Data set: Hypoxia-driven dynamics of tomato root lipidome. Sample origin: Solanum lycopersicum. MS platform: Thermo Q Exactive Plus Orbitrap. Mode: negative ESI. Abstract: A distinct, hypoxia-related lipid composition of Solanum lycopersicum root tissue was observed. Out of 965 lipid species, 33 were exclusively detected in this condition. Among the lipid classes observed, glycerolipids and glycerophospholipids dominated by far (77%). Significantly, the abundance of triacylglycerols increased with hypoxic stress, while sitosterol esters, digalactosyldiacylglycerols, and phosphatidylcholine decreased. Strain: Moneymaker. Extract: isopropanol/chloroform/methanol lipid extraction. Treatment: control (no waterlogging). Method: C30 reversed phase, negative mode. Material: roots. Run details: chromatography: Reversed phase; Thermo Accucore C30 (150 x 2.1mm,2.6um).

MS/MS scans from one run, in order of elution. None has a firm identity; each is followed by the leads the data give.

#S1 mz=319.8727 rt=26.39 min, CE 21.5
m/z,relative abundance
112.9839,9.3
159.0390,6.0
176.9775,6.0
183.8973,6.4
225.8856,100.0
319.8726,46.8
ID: Likely inorganic or metal-containing ion.

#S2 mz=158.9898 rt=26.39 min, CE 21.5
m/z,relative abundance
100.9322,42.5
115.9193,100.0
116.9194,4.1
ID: Likely inorganic or metal-containing ion. The spectrum may be mixed.

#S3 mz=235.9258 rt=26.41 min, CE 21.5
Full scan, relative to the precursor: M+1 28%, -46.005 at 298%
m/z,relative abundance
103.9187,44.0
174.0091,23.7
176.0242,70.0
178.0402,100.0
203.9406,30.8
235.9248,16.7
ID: Likely inorganic or metal-containing ion. This scan alone may not settle the call.

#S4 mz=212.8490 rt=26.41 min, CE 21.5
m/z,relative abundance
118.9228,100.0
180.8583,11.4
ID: Likely inorganic or metal-containing ion. The spectrum may be mixed.

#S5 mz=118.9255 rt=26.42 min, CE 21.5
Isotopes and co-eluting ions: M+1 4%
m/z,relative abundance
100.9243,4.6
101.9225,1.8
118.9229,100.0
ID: Likely inorganic or metal-containing ion. This scan alone may not settle the call.

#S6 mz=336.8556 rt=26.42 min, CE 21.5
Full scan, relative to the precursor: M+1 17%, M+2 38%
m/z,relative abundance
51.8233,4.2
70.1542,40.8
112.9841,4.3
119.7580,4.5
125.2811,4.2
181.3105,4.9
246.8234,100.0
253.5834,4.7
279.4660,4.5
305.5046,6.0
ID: Likely inorganic or metal-containing ion. This scan alone may not settle the call.

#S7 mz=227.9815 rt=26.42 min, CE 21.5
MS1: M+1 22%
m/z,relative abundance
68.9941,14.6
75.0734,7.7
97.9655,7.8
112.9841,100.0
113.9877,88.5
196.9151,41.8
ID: Likely inorganic or metal-containing ion.

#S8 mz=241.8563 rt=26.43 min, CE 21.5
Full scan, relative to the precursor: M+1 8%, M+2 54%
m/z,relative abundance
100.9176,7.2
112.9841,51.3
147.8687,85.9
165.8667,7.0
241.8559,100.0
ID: Likely inorganic or metal-containing ion.
